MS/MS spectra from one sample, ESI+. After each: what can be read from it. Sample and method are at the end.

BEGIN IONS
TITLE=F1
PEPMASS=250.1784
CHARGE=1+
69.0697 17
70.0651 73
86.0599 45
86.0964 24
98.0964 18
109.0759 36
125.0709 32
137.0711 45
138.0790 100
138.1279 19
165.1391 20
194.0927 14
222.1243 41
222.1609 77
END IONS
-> Ion formula C13H25NNaO2+; adduct and structure open. This ion alone may not settle the call. tR 7.9 min.

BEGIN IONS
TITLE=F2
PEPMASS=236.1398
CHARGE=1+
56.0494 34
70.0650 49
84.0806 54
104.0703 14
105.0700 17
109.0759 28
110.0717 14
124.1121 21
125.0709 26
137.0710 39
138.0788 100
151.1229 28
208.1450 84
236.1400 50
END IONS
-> Best ion formula, uncertain: C12H18N3O2+. This spectrum alone may not be enough to confirm it. Estimated probability 0.79. tR 7.6 min.
Peaks: 56.0494 C3H6N+; 70.0650 C4H8N+; 84.0806 C5H10N+; 104.0703 C4H10NO2+; 105.0700 C8H9+; 109.0759 C6H9N2+; 110.0717 C5H8N3+; 124.1121 C8H14N+; 125.0709 C6H9N2O+; 137.0710 C7H9N2O+ loss of C5H9NO; 138.0788 C7H10N2O+•; 151.1229 C9H15N2+ loss of C3H3NO2; 208.1450 C11H18N3O+ loss of CO; 236.1400 C12H18N3O2+ (precursor)

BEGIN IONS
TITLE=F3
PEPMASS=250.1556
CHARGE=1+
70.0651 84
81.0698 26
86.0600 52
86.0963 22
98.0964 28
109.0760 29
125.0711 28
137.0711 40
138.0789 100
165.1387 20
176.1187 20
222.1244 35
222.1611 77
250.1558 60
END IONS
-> Best ion formula, uncertain: C13H20N3O2+. Estimated probability 0.59. tR 9.1 min.
Peaks: 70.0651 C4H8N+; 81.0698 C6H9+; 86.0600 C4H8NO+; 86.0963 C5H12N+; 98.0964 C6H12N+; 109.0760 C6H9N2+; 125.0711 C6H9N2O+; 137.0711 C7H9N2O+; 138.0789 C7H10N2O+•; 165.1387 C10H17N2+ loss of C3H3NO2; 176.1187 C10H14N3+ loss of C3H6O2; 222.1244 C11H16N3O2+ loss of C2H4; 250.1558 C13H20N3O2+ (precursor)

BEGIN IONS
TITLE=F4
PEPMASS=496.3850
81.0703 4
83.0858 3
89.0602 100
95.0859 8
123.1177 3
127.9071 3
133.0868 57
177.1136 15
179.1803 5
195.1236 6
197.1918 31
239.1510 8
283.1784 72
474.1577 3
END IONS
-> Best ion formula, uncertain: C25H54NO8+. This spectrum alone may not be enough to confirm it. Estimated probability 0.69. tR 9.4 min.
Peaks: 81.0703 C6H9+; 89.0602 C4H9O2+; 95.0859 C7H11+; 179.1803 C13H23+; 195.1236 C8H19O5+
Chance of each structure for C25H50O8 [M+NH4]+: CCCCCCCCCCCCOCCOCCOCCOCCOCCOCC(=O)OC, p=32%; something else, p=68%

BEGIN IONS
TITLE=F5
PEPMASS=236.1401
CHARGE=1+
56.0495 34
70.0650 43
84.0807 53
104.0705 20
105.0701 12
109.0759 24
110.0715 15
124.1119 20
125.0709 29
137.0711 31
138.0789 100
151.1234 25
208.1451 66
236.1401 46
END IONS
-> Best ion formula, uncertain: C12H18N3O2+. This spectrum alone may not be enough to confirm it. Estimated probability 0.69. tR 8.4 min.
Peaks: 56.0495 C3H6N+; 70.0650 C4H8N+; 84.0807 C5H10N+; 104.0705 C4H10NO2+; 105.0701 C8H9+; 109.0759 C6H9N2+; 110.0715 C5H8N3+; 124.1119 C8H14N+; 125.0709 C6H9N2O+; 137.0711 C7H9N2O+ loss of C5H9NO; 138.0789 C7H10N2O+•; 151.1234 C9H15N2+ loss of C3H3NO2; 208.1451 C11H18N3O+ loss of CO; 236.1401 C12H18N3O2+ (precursor)

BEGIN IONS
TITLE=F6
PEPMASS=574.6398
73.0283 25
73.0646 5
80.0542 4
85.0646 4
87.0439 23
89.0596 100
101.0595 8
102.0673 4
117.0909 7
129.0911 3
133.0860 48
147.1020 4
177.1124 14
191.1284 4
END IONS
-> Small ions: 117.0909 C6H13O2+, 101.0595 C5H9O2+, 89.0596 C4H9O2+, 87.0439 C4H7O2+, 73.0646 C4H9O+, 73.0283 C3H5O2+. Often a marker: 89.0596 (polyethylene glycol unit); isomers are possible. tR 8.9 min.

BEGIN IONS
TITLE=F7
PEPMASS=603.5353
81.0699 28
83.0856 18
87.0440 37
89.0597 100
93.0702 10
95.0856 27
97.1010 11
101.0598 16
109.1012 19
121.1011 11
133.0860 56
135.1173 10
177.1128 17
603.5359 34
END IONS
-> Best ion formula, uncertain: C39H71O4+. This spectrum alone may not be enough to confirm it. Estimated probability 0.70. tR 9.1 min.
Peaks: 81.0699 C6H9+; 83.0856 C6H11+; 87.0440 C4H7O2+; 93.0702 C7H9+; 95.0856 C7H11+; 97.1010 C7H13+; 101.0598 C5H9O2+; 109.1012 C8H13+; 121.1011 C9H13+; 135.1173 C10H15+; 603.5359 C39H71O4+ (precursor)

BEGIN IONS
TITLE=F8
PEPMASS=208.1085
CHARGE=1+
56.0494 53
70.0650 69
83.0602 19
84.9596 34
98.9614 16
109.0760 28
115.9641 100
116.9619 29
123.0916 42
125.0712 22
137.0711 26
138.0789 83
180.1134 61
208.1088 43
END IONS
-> Best ion formula, uncertain: C10H14N3O2+. Estimated probability 0.56. tR 9.5 min.
Peaks: 56.0494 C3H6N+; 70.0650 C4H8N+; 83.0602 C4H7N2+; 109.0760 C6H9N2+ loss of C4H5NO2; 123.0916 C7H11N2+ loss of C3H3NO2; 125.0712 C6H9N2O+ loss of C4H5NO; 137.0711 C7H9N2O+ loss of C3H5NO; 138.0789 C7H10N2O+•; 180.1134 C9H14N3O+ loss of CO; 208.1088 C10H14N3O2+ (precursor)

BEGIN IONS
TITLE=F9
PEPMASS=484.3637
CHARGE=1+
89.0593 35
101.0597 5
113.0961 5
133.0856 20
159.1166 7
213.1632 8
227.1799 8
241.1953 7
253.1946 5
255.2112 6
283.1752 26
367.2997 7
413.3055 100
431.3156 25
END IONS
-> Likely CC(CCCC(CO)C(=O)O)C1CCC2C3C(O)CC4CC(O)CCC4(C)C3CC(O)C12C or a close isomer (C27H46O6, [M+NH4]+). Class: Steroids and steroid derivatives. Estimated probability 0.83. tR 8.9 min.
Peaks: 101.0597 C5H9O2+; 113.0961 C7H13O+; 159.1166 C12H15+; 213.1632 C16H21+; 227.1799 C17H23+; 241.1953 C18H25+; 253.1946 C19H25+; 255.2112 C19H27+; 367.2997 C26H39O+; 413.3055 C27H41O3+ loss of H9NO3; 431.3156 C27H43O4+ loss of 2 H2O + NH3
Chance of each structure for C27H46O6 [M+NH4]+: CC(CCCC(C)(O)C(=O)O)C1CCC2C3C(O)CC4CC(O)CCC4(C)C3CC(O)C12C, p=18%; CC(CCC(O)C(C)C(=O)O)C1CCC2C3C(O)CC4CC(O)CCC4(C)C3CC(O)C12C, p=17%; CC(CCC(O)C(C)C(=O)O)C1C(O)CC2C3C(O)CC4CC(O)CCC4(C)C3CCC21C, p=5%; CC(CCCC(CO)C(=O)O)C1CCC2C3C(O)CC4CC(O)CCC4(C)C3CC(O)C12C, p=5%; CC(CC(O)CC(C)C1CCC2C3C(O)CC4CC(O)CCC4(C)C3CC(O)C12C)C(=O)O, p=4%; something else, p=51%

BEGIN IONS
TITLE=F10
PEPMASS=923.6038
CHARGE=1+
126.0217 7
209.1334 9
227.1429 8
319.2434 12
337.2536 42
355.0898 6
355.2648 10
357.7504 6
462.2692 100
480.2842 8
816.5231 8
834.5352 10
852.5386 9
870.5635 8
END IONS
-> Best ion formula, uncertain: C50H87N2O11S+. This ion alone may not settle the call. Estimated probability 0.87. tR 8.3 min.
Peaks: 126.0217 C2H8NO3S+; 209.1334 C16H17+; 227.1429 C16H19O+; 355.0898 C22H15N2OS+; 462.2692 C22H40NO9+; 816.5231 C46H74NO11+; 834.5352 C50H76NO7S+ loss of H11NO4

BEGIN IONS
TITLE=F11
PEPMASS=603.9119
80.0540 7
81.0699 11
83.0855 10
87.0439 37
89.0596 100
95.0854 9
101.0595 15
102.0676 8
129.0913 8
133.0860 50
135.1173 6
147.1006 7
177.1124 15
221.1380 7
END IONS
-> Small ions: 129.0913 C7H13O2+, 101.0595 C5H9O2+, 95.0854 C7H11+, 89.0596 C4H9O2+, 87.0439 C4H7O2+, 83.0855 C6H11+, 81.0699 C6H9+. Often a marker: 89.0596 (polyethylene glycol unit); isomers are possible. tR 9.1 min.

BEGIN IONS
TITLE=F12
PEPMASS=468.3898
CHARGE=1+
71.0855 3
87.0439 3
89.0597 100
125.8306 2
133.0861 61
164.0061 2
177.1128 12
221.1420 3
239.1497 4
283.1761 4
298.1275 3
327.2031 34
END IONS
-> Likely formula C24H50O7 ([M+NH4]+, ion C24H54NO7+). Class: Organooxygen compounds. Estimated probability 0.86. tR 9.7 min.
Peaks: 239.1497 C10H23O6+
Chance of each structure for C24H50O7 [M+NH4]+: Hexaethylene glycol monododecyl ether, CCCCCCCCCCCCOCCOCCOCCOCCOCCOCCO, p=9%; CCCCCCCCCCC(C)OCCOCCOCCOCCOCCOCCO (in silico), p=5%; CCCCCCCC(CCCC)OCCOCCOCCOCCOCCOCCO, p=4%; something else, p=82%

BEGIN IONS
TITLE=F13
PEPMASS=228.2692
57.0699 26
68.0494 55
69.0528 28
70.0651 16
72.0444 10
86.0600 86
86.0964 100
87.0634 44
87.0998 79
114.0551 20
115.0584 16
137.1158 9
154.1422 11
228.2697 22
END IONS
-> Ion formula C15H34N+; adduct and structure open. Much of the strong signal is not assigned to this ion. tR 9.3 min.

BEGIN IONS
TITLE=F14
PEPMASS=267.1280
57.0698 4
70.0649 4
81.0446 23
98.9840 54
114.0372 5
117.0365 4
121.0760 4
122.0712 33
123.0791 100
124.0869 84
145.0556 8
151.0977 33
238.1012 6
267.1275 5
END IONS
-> Best ion formula, uncertain: C12H19N4OS+. Estimated probability 0.83. tR 10.0 min.
Peaks: 70.0649 C4H8N+; 81.0446 C4H5N2+; 114.0372 C5H8NS+; 121.0760 C7H9N2+; 122.0712 C6H8N3+; 123.0791 C6H9N3+•; 124.0869 C6H10N3+; 151.0977 C7H11N4+; 238.1012 C11H16N3OS+ loss of CH3N; 267.1275 C12H19N4OS+ (precursor)

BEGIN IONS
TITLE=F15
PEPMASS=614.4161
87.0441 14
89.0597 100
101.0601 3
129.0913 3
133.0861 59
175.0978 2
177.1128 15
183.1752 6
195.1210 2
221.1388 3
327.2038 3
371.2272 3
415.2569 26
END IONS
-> Small ions: 89.0597 C4H9O2+, 87.0441 C4H7O2+. Often a marker: 89.0597 (polyethylene glycol unit); isomers are possible. tR 9.2 min.

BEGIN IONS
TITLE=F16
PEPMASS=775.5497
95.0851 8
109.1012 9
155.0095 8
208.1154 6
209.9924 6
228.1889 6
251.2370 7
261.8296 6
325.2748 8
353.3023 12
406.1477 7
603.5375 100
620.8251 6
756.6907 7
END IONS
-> Ion formula C42H80O10P+; adduct and structure open. tR 9.6 min.

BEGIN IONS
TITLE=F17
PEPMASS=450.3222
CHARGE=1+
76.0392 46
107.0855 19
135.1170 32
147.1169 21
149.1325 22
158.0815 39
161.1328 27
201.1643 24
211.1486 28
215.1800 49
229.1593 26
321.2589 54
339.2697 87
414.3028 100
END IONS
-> Ion formula C26H44NO5+; adduct and structure open. Class: Steroids and steroid derivatives. Estimated probability 1.00. tR 8.7 min.
Peaks: 76.0392 C2H6NO2+; 107.0855 C8H11+; 135.1170 C10H15+; 147.1169 C11H15+; 149.1325 C11H17+; 158.0815 C7H12NO3+; 161.1328 C12H17+; 201.1643 C15H21+; 211.1486 C16H19+; 215.1800 C16H23+; 229.1593 C16H21O+

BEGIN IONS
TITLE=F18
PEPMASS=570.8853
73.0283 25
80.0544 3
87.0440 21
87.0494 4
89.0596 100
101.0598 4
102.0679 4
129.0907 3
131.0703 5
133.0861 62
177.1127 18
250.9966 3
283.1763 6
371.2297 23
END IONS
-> Small ions: 89.0596 C4H9O2+, 87.0440 C4H7O2+, 73.0283 C3H5O2+. Often a marker: 89.0596 (polyethylene glycol unit); isomers are possible. tR 8.8 min.

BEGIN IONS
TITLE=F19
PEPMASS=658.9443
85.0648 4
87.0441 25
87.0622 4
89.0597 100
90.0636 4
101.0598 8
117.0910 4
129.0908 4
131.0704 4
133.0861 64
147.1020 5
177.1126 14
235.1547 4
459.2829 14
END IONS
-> Small ions: 147.1020 C7H15O3+, 101.0598 C5H9O2+, 89.0597 C4H9O2+, 87.0441 C4H7O2+. Often a marker: 89.0597 (polyethylene glycol unit); isomers are possible. tR 9.1 min.

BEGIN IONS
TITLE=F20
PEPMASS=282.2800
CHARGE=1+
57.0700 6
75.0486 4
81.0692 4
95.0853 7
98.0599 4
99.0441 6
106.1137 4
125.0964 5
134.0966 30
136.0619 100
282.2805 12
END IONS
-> Best ion formula, uncertain: C18H36NO+. Much of the strong signal is not assigned to this ion. tR 9.5 min.

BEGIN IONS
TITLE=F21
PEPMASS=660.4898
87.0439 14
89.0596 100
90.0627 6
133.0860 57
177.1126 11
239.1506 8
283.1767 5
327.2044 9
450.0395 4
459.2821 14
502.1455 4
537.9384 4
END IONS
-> Likely formula C32H66O12 ([M+NH4]+, ion C32H70NO12+). Class: Organooxygen compounds. Estimated probability 0.85. tR 9.1 min.
Peaks: 87.0439 C4H7O2+; 89.0596 C4H9O2+

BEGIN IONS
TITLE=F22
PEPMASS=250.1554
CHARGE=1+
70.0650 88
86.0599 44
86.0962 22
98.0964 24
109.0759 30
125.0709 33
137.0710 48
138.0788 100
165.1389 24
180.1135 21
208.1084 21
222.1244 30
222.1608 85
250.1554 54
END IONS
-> Best ion formula, uncertain: C13H20N3O2+. Estimated probability 0.59. tR 7.7 min.
Peaks: 70.0650 C4H8N+; 86.0599 C4H8NO+; 86.0962 C5H12N+; 98.0964 C6H12N+; 109.0759 C6H9N2+; 125.0709 C6H9N2O+; 137.0710 C7H9N2O+; 138.0788 C7H10N2O+•; 165.1389 C10H17N2+ loss of C3H3NO2; 180.1135 C9H14N3O+ loss of C4H6O; 208.1084 C10H14N3O2+ loss of C3H6; 222.1244 C11H16N3O2+ loss of C2H4; 222.1608 C12H20N3O+ loss of CO; 250.1554 C13H20N3O2+ (precursor)

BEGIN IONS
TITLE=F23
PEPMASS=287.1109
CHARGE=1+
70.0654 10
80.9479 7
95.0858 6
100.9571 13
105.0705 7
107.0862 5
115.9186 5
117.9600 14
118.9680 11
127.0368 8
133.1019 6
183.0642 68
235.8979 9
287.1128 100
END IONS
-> Small ions: 95.0858 C7H11+, 70.0654 C4H8N+. tR 10.5 min.

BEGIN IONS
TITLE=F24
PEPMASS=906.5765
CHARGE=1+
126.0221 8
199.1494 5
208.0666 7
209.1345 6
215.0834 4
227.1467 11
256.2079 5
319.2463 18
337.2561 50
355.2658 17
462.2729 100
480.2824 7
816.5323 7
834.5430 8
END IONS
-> Ion formula C50H84NO11S+; adduct and structure open. tR 8.3 min.

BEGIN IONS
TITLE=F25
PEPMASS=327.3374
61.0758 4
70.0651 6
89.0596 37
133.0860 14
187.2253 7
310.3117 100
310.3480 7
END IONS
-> Ion formula C20H43N2O+; adduct and structure open. tR 9.9 min.

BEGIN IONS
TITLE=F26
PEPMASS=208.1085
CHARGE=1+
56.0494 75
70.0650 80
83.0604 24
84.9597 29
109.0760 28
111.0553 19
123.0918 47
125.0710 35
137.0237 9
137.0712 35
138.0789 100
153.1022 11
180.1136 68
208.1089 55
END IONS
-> Best ion formula, uncertain: C10H14N3O2+. Estimated probability 0.56. tR 8.3 min.
Peaks: 56.0494 C3H6N+; 70.0650 C4H8N+; 83.0604 C4H7N2+; 109.0760 C6H9N2+ loss of C4H5NO2; 111.0553 C5H7N2O+ loss of C5H7NO; 123.0918 C7H11N2+ loss of C3H3NO2; 125.0710 C6H9N2O+ loss of C4H5NO; 137.0712 C7H9N2O+ loss of C3H5NO; 138.0789 C7H10N2O+•; 153.1022 C8H13N2O+ loss of C2HNO; 180.1136 C9H14N3O+ loss of CO; 208.1089 C10H14N3O2+ (precursor)

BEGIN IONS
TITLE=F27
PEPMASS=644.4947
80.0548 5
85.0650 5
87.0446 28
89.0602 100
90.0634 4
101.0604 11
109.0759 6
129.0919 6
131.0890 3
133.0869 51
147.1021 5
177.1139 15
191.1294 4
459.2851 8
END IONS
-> Likely formula C32H66O11 ([M+NH4]+, ion C32H70NO11+). Class: Organooxygen compounds. Estimated probability 0.86. tR 9.0 min.
Peaks: 85.0650 C5H9O+; 87.0446 C4H7O2+; 89.0602 C4H9O2+; 101.0604 C5H9O2+; 129.0919 C7H13O2+; 147.1021 C7H15O3+
Chance of each structure for C32H66O11 [M+NH4]+: CCCCCCCCCCCCOCCOCCOCCOCCOCCOCCOCCOCCOCCOCCO, p=37%; CC(C)CC(C)CC(CC(C)C)OCCOCCOCCOCCOCCOCCOCCOCCOCCOCCO, p=6%; CCCCCCCCCCC(C)OCCOCCOCCOCCOCCOCCOCCOCCOCCOCCO (in silico), p=4%; something else, p=53%

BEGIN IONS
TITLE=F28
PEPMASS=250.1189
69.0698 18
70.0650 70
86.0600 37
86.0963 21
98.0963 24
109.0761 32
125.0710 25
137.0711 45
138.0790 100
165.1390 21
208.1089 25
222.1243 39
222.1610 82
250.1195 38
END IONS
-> Precursor loses CO to 222.1243, C2H2O to 208.1089. Small ions: 137.0711 C7H9N2O+, 125.0710 C6H9N2O+, 109.0761 C6H9N2+, 98.0963 C6H12N+, 86.0963 C5H12N+, 86.0600 C4H8NO+, 70.0650 C4H8N+, 69.0698 C5H9+. Often a marker: 86.0963 (leucine or isoleucine immonium), 70.0650 (proline immonium); isomers are possible. tR 7.6 min.

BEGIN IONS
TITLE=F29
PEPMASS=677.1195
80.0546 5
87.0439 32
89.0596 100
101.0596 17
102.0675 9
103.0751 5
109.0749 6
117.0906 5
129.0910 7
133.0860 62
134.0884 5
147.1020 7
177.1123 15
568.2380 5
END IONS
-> Small ions: 147.1020 C7H15O3+, 129.0910 C7H13O2+, 101.0596 C5H9O2+, 89.0596 C4H9O2+, 87.0439 C4H7O2+. Often a marker: 89.0596 (polyethylene glycol unit); isomers are possible. Tentative formulas, best first: C26H29O21+ (71% of fragment height). tR 8.6 min.

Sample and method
Mass spectrometer: Orbitrap ID-X
Study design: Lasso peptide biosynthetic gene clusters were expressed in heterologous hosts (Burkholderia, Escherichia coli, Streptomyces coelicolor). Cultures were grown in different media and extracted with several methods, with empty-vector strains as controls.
Method: Orbitrap ID-X LC-MS/MS
Run type: blank
Study: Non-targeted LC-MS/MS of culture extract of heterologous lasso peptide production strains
